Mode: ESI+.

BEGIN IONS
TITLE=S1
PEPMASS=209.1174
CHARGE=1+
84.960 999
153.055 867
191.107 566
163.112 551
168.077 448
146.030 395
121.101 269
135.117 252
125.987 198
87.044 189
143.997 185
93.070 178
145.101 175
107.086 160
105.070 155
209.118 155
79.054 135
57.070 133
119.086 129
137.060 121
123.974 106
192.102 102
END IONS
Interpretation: Neutral losses: H2O to 191.107, CH2O2 to 163.112, C4H8 to 153.055, C2H2O3 to 135.117. Fragments: 191.107 C12H15O2+, 153.055 C8H9O3+. C12H17O3+; most likely C12H16O3 as [M+H]+. No structure assigned. Elutes at 4.8 min.
Candidates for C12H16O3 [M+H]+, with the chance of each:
2-Methyl-3-methoxy-4-phenylbutyric acid, COC(Cc1ccccc1)C(C)C(=O)O, p=20%
not listed, p=80%

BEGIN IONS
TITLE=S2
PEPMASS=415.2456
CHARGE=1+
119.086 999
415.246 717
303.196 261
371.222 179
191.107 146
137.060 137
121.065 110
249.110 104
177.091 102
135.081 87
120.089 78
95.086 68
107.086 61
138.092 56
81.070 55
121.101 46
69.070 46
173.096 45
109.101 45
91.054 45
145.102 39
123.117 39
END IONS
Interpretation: Main product ions: 303.196 C19H27O3+, 119.086 C9H11+. Tentative composition C23H36NaO5+. Elutes at 4.9 min.

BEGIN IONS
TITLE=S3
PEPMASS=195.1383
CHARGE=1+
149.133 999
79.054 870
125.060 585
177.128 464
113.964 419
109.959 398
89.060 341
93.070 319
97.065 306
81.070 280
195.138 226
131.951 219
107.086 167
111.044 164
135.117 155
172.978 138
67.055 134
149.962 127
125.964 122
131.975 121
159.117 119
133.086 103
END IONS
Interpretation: Neutral losses: H2O to 177.128, 2 H2O to 159.117, CH2O2 to 149.133, C2H4O2 to 135.117. C12H19O2+; most likely C12H18O2 as [M+H]+. No structure assigned. Elutes at 4.9 min.
Candidates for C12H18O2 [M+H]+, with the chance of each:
CC(C)CC1OC(=O)C2=CCCCC21, p=25%
Cnidilide, CCCCC1OC(=O)C2C=CCCC12, p=14%
5-heptylidenepyran-2-one, CCCCCCC=C1C=CC(=O)OC1, p=5%
not listed, p=56%

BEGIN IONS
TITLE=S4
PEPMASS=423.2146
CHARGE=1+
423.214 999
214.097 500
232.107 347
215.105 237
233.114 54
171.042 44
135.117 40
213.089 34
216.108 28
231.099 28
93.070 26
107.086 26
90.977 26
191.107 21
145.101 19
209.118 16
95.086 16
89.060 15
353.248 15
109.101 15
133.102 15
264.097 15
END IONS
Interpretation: C24H32NaO5+; most likely C24H32O5 as [M+Na]+. No structure assigned. This ion alone may not settle the call. Elutes at 4.9 min.

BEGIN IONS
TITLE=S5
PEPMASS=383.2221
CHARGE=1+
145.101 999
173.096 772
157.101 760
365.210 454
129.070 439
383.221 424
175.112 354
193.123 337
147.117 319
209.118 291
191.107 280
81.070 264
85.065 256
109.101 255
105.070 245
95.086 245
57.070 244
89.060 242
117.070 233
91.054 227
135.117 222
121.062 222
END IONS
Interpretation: Tentative composition C24H31O4+. Elutes at 4.9 min.

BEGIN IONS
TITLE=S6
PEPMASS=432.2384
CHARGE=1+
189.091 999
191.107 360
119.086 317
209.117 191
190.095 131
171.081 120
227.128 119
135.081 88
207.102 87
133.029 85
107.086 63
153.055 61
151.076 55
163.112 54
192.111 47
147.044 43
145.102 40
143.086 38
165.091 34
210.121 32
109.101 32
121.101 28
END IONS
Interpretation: Fragments: 227.128 C12H19O4+, 209.117 C12H17O3+, 191.107 C12H15O2+, 189.091 C12H13O2+, 171.081 C12H11O+, 119.086 C9H11+. Tentative composition C24H34NO6+. Elutes at 5.2 min.

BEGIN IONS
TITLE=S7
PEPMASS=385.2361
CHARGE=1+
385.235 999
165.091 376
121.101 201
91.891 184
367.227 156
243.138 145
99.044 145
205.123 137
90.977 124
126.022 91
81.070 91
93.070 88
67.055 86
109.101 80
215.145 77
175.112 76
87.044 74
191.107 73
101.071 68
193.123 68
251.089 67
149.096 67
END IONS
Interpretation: Neutral losses: H2O to 367.227. Small ions: 121.101 C9H13+, 99.044 C5H7O2+, 81.070 C6H9+. Formula: undetermined. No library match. Elutes at 5.2 min.

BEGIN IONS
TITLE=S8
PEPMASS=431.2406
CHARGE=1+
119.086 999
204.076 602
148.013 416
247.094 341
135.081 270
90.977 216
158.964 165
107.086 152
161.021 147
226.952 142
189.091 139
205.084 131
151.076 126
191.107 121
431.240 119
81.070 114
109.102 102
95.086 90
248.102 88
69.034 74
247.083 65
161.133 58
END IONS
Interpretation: Fragments: 247.094 C12H16NaO4+, 135.081 C9H11O+, 119.086 C9H11+. Tentative composition C23H36NaO6+. Elutes at 5.2 min.

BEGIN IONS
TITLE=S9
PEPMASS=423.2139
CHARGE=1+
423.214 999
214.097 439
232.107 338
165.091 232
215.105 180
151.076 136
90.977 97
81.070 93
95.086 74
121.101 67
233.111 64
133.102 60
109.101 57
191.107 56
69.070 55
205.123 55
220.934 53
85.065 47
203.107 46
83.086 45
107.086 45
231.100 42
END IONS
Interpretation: Tentatively CCCCC1=C2CCC=CC2(C2C3=C(CCC2O)C(CCCC)OC3=O)C(=O)O1 (C24H32O5, [M+Na]+). This ion alone may not settle the call. Elutes at 5.3 min.

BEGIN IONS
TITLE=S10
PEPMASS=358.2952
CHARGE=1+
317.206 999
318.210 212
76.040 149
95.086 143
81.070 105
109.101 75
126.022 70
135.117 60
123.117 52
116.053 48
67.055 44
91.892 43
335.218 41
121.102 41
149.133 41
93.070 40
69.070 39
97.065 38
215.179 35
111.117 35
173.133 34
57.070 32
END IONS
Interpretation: Main product ions: 135.117 C10H15+, 123.117 C9H15+, 109.101 C8H13+, 95.086 C7H11+, 81.070 C6H9+, 76.040 C2H6NO2+. Ion formula C20H40NO4+; adduct and structure open. Some main peaks are unassigned, so the spectrum may be mixed. Elutes at 5.3 min.

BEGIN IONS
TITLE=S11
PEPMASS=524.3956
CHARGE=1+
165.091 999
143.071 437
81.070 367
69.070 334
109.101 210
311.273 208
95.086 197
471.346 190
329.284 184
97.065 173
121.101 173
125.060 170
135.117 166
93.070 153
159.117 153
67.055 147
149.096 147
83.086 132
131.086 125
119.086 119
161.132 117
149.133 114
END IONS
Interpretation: Fragment formulas: 165.091 C10H13O2+, 143.071 C7H11O3+, 81.070 C6H9+. Tentative composition C30H54NO6+. Elutes at 5.4 min.

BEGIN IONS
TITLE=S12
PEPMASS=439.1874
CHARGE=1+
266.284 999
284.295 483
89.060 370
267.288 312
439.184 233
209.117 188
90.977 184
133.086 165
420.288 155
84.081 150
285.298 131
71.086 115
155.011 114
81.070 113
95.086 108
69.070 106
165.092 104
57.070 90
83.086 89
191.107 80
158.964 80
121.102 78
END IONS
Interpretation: Small ions: 133.086 C6H13O3+, 89.060 C4H9O2+, 84.081 C5H10N+. Possible markers: 133.086 (polyethylene glycol unit), 89.060 (polyethylene glycol unit). Formula: undetermined. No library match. Elutes at 5.4 min.

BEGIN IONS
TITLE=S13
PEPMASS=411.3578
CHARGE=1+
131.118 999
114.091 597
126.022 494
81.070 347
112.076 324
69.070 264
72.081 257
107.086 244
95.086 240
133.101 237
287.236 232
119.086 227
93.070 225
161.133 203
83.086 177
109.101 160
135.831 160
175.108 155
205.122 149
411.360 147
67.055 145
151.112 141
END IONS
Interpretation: C24H47N2O3+; most likely C24H46N2O3 as [M+H]+. No structure assigned. This scan alone may not settle the call. Elutes at 5.4 min.

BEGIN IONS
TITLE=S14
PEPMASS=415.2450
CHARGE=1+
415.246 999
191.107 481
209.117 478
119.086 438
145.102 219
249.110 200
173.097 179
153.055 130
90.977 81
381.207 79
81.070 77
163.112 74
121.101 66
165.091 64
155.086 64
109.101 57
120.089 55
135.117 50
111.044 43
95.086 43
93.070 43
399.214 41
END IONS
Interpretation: Small ions: 153.055 C8H9O3+, 145.102 C11H13+, 119.086 C9H11+. Ranked ion formulas (unconfirmed): C20H35N2O7+ (85% of fragment height). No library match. Elutes at 5.4 min.

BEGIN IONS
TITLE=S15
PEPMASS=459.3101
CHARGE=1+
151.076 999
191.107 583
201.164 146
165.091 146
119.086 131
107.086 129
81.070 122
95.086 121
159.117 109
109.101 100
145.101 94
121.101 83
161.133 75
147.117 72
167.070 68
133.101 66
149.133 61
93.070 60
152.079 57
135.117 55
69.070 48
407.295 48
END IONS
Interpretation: Tentative composition C28H43O5+. This ion alone may not settle the call. Elutes at 5.5 min.

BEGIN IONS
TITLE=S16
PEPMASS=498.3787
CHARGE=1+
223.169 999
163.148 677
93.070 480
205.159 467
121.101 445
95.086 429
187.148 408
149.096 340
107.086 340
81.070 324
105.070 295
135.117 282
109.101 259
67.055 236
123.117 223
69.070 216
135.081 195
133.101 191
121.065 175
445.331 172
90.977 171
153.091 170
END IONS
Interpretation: Peaks explained: 223.169 C14H23O2+, 163.148 C12H19+. C28H52NO6+; most likely C28H48O6 as [M+NH4]+. No structure assigned. Elutes at 5.5 min.

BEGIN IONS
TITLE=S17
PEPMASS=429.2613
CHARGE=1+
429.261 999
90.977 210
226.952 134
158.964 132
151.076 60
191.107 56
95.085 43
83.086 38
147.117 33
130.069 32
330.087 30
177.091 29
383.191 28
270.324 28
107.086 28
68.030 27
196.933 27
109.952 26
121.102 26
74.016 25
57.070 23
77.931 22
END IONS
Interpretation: Small ions: 147.117 C11H15+, 95.085 C7H11+, 83.086 C6H11+. Formula: undetermined. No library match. Elutes at 5.5 min.

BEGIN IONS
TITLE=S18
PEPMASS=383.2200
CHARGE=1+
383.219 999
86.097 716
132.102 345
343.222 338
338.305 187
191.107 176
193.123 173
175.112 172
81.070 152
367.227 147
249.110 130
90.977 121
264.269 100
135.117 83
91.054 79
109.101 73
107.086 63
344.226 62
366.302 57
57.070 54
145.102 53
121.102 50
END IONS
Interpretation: Small ions: 132.102 C6H14NO2+, 86.097 C5H12N+, 81.070 C6H9+. Possible markers: 86.097 (leucine or isoleucine immonium). Formula: undetermined. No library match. Elutes at 5.6 min.

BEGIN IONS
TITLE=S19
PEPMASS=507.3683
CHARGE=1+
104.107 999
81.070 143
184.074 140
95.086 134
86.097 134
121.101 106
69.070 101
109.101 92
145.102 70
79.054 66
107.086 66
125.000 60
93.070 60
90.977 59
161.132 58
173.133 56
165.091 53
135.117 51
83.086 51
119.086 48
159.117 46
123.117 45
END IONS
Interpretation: Small ions: 104.107 C5H14NO+, 95.086 C7H11+, 81.070 C6H9+. Possible markers: 104.107 (choline). Formula: undetermined. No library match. Elutes at 5.6 min.

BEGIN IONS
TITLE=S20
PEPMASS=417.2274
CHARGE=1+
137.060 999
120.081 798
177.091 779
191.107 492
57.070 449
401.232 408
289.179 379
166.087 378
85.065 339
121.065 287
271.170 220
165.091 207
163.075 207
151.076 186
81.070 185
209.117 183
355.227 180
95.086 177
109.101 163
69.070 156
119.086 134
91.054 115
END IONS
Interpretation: Neutral losses: C6H10O4 to 271.170. Small ions: 120.081 C8H10N+, 85.065 C5H9O+, 57.070 C4H9+. Possible markers: 120.081 (phenylalanine immonium). Formula: undetermined. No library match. Elutes at 5.6 min.

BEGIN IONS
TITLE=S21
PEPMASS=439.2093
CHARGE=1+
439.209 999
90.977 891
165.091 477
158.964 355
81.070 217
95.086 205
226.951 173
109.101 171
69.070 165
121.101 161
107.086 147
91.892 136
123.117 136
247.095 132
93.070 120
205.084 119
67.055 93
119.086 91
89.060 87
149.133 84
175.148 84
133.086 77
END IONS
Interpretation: Fragments: 165.091 C10H13O2+, 109.101 C8H13+, 95.086 C7H11+, 81.070 C6H9+. Tentative composition C24H32NaO6+. Elutes at 5.7 min.

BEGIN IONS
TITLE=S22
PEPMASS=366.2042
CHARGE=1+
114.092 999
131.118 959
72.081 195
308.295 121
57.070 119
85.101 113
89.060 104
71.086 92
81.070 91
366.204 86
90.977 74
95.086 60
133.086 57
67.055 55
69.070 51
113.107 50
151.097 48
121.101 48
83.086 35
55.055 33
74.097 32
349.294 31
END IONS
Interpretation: Tentatively Piperolein B, O=C(CCCCCCC=Cc1ccc2c(c1)OCO2)N1CCCCC1 (C21H29NO3, [M+Na]+). Class: Benzodioxoles. This ion alone may not settle the call. Elutes at 5.7 min.

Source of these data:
Organism: Homo sapiens
Acquired on: Q Exactive
Study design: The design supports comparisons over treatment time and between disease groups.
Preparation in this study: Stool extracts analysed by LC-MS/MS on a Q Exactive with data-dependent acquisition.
Time: week 2
Material: feces
Clinical group: Crohn's disease
Study: Untargeted Metabolomics Samples UCSD
Repository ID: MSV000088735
